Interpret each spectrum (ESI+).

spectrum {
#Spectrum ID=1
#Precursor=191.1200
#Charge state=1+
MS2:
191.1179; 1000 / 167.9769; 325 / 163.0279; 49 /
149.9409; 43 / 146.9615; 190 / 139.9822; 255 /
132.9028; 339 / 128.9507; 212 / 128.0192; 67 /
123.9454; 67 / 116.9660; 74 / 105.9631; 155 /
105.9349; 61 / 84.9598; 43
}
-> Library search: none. No formula scored well. Retention 31 s.

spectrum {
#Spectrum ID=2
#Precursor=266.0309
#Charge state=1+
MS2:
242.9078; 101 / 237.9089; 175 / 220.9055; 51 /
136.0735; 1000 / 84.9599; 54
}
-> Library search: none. Candidate ion formulas, none certain: C6H13NNaO7S+ (45% of fragment height). Retention 62 s.

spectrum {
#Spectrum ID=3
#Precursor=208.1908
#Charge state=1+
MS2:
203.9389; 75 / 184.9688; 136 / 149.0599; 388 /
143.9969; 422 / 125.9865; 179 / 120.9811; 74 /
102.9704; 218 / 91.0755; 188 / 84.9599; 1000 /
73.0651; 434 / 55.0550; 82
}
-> Best ion formula, uncertain: C10H26NO3+. This spectrum alone may not be enough to confirm it. Much of the strong signal is not assigned to this ion. Retention 86 s.

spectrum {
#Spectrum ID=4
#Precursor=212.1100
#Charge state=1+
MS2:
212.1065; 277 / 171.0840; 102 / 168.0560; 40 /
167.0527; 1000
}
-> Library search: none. Candidate ion formulas, none certain: C11H18NOS+ (72% of fragment height). Top candidate: [M+H]+ of C11H17NOS. Under C11H18NOS+: assigned ions: 171.0840 C9H15OS+, 167.0527 C9H11OS+. Losses from the precursor: C2H7N to 167.0527. Retention 116 s.

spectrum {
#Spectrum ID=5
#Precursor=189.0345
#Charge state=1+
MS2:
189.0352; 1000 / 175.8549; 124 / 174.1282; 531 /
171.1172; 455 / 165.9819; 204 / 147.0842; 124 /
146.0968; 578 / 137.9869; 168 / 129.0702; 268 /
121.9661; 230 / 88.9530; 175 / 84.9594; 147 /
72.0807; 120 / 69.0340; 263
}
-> Ion formula C9H10NaOS+; adduct and structure open. This ion alone may not settle the call. Retention 120 s.

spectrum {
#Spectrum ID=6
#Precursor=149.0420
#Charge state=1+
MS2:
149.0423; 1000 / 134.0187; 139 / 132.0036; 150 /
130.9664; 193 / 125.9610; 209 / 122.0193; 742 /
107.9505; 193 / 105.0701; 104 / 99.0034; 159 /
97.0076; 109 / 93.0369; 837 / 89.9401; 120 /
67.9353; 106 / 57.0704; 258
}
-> Ion formula C9H9S+; adduct and structure open. This ion alone may not settle the call. Retention 121 s.

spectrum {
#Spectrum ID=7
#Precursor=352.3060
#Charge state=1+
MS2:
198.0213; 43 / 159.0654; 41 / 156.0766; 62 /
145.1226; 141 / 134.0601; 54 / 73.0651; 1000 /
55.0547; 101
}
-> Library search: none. No formula scored well. Small ions: 145.1226 C8H17O2+, 73.0651 C4H9O+, 55.0547 C4H7+. Retention 158 s.

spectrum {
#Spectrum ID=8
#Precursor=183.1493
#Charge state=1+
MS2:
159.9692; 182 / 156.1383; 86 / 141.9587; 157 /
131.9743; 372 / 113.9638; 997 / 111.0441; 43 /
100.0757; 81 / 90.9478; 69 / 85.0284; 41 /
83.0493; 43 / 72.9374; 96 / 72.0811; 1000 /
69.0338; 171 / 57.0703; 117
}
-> Ion C10H19N2O+, likely [M+H]+ of C10H18N2O; structure open. Much of the strong signal is not assigned to this ion. Retention 162 s.

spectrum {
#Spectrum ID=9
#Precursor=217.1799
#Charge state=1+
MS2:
201.1515; 159 / 176.1071; 1000 / 175.0981; 47 /
173.0811; 125 / 155.0704; 59 / 127.1119; 277 [C8H15O+] /
80.9481; 133 / 73.0651; 842 [C4H9O+] / 55.0547; 801 [C4H7+]
}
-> Best ion formula, uncertain: C12H25O3+. Estimated probability 0.81. Retention 180 s.
Candidates for C12H24O3 [M+H]+, with the chance of each: 2,4,6-tri(propan-2-yl)-1,3,5-trioxane, CC(C)C1OC(C(C)C)OC(C(C)C)O1, p=0.35; 4-hydroxybutyl octanoate, CCCCCCCC(=O)OCCCCO, p=0.12; 2,4,6-tripropyl-1,3,5-trioxane, CCCC1OC(CCC)OC(CCC)O1, p=0.07; other, p=0.46

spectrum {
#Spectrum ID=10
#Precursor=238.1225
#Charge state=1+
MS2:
238.1227; 1000 [precursor] / 220.1124; 21 [C16H14N+] / 210.1277; 116 [C15H16N+] /
177.0738; 24 / 172.9526; 18 / 163.0578; 25 /
160.0760; 62 [C10H10NO+] / 149.0419; 23 / 133.0865; 19 /
120.0813; 18 [C8H10N+] / 118.0653; 30 [C8H8N+] / 89.0598; 78 /
73.0292; 21 / 57.0705; 18 [C4H9+]
}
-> Best ion formula, uncertain: C16H16NO+. Estimated probability 0.88. Retention 214 s.

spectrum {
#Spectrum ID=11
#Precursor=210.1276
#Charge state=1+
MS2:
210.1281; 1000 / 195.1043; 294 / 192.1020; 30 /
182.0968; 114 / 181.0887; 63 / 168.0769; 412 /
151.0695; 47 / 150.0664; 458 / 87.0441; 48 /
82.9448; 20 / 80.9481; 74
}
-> Best ion formula, uncertain: C15H16N+. This spectrum alone may not be enough to confirm it. Retention 269 s.

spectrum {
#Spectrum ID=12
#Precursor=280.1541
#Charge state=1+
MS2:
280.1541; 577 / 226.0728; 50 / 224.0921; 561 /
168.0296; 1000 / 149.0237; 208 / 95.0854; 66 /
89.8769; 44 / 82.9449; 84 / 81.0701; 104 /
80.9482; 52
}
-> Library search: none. Candidate ion formulas, none certain: C15H22NO4+ (75% of fragment height). Under C15H22NO4+: fragment formulas: 224.0921 C11H14NO4+, 168.0296 C7H6NO4+, 149.0237 C8H5O3+, 95.0854 C7H11+, 81.0701 C6H9+. Losses from the precursor: C4H8 to 224.0921. Retention 276 s.

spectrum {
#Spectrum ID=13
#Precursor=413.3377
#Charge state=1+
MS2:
266.1755; 183 / 228.1233; 1000 [C11H18NO4+] / 210.1126; 627 [C11H16NO3+] /
200.1275; 163 [C10H18NO3+] / 182.1173; 350 [C10H16NO2+] / 168.1023; 156 [C9H14NO2+] /
164.1070; 220 [C10H14NO+] / 155.1066; 175 [C9H15O2+] / 150.0913; 86 [C9H12NO+] /
136.1123; 311 [C9H14N+] / 109.1013; 64 [C8H13+] / 90.9767; 62 /
71.0858; 189 [C5H11+] / 57.0704; 155 [C4H9+]
}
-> Best ion formula, uncertain: C23H45N2O4+. Estimated probability 0.78. Retention 332 s.

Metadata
Source given for the study: environmental samples
MS platform: Q Exactive
Study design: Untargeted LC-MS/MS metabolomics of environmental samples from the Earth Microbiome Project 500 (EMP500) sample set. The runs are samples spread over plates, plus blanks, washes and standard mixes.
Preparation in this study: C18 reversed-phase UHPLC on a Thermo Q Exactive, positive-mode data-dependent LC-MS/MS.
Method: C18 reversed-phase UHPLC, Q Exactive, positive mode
Study: EMP 500 Metabolomics
